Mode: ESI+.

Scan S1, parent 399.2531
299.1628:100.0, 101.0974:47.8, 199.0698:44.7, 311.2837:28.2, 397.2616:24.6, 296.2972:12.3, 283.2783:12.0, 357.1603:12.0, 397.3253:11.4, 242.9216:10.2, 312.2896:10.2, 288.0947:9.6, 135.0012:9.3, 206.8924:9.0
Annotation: Composition C18H40O7P+; not identified further. A better scan would help confirm this. Eluted at 602 s.

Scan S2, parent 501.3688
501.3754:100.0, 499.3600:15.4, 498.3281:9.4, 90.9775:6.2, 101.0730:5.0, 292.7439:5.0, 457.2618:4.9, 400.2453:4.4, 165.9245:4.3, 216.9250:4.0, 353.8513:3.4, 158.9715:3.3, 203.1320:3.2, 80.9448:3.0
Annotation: Unknown. Eluted at 607 s.

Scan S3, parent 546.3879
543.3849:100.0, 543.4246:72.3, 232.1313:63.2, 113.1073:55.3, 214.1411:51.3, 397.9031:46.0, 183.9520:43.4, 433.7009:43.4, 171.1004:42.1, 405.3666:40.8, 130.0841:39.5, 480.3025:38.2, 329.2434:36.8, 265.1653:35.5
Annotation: Precursor loses C2H8NO4P to 405.3666. Fragments with one fitting formula: 113.1073 C6H13N2+. Eluted at 556 s.

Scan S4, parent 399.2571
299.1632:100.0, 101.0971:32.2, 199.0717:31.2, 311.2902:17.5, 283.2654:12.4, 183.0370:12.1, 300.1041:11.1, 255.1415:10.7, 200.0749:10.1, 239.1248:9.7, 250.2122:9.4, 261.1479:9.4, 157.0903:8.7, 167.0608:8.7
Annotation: No annotation. Eluted at 527 s.

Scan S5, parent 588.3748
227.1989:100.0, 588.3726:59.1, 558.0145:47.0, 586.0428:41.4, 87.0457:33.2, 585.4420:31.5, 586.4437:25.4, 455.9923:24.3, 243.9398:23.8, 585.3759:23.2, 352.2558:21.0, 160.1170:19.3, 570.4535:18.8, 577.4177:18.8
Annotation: Not annotated. Eluted at 516 s.

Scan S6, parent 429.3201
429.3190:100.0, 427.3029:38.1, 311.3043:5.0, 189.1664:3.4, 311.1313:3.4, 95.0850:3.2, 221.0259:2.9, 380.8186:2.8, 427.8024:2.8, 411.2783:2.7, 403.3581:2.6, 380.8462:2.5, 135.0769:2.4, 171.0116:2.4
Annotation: Ion formula probably C24H45O6+. Eluted at 549 s.

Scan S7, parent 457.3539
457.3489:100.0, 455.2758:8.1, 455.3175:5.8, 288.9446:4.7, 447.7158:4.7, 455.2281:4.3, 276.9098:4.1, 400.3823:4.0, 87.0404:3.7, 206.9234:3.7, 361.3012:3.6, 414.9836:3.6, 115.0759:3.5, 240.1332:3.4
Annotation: Fragments with one fitting formula: 115.0759 C6H11O2+. Eluted at 574 s.

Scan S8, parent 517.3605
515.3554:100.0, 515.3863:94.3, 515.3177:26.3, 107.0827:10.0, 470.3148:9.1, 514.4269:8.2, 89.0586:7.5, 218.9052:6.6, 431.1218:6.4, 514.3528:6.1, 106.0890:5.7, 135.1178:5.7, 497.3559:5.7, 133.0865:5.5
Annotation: Fragments with one fitting formula: 133.0865 C6H13O3+, 89.0586 C4H9O2+. Eluted at 551 s.

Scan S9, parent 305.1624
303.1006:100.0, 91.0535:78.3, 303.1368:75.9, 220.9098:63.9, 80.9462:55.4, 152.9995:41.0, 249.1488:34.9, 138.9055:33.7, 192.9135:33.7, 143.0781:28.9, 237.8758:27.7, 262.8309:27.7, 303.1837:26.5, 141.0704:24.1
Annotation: Fragments with one fitting formula: 141.0704 C11H9+, 91.0535 C7H7+. Possible markers: 91.0535 (benzyl or tropylium). Eluted at 559 s.

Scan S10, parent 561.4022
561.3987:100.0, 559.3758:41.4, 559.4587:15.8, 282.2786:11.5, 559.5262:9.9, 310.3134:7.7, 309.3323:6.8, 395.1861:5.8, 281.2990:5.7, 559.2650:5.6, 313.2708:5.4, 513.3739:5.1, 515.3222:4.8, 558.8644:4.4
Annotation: No annotation. Eluted at 530 s.

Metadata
Organism or sample type: Homo sapiens
Acquired on: maXis impact HD
Material: stool (fecal swab)
Method: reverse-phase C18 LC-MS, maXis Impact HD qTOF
Extract: 90% ethanol-water
Title: American Gut Phase 1 - Metabolomics
Keywords: human, stool, fecal, metabolome
